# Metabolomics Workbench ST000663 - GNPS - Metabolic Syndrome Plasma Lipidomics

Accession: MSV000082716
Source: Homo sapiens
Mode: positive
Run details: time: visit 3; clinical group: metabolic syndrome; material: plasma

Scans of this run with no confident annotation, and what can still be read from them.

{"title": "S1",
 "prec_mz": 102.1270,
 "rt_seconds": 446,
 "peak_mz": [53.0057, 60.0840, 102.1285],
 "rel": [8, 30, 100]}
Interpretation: Tentative composition C6H16N+. Possibly formed in the source.

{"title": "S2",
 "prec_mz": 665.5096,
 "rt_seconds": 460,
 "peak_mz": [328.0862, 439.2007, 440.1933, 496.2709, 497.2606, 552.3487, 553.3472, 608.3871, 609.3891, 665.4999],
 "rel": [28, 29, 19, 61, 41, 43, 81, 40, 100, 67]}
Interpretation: The ion is C41H70NaO5+. This ion alone may not settle the call.

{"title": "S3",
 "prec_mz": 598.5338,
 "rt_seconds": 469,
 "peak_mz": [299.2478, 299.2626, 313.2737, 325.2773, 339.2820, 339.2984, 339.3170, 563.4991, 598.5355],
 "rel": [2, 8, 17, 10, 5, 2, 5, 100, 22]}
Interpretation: The ion is C36H72NO5+.
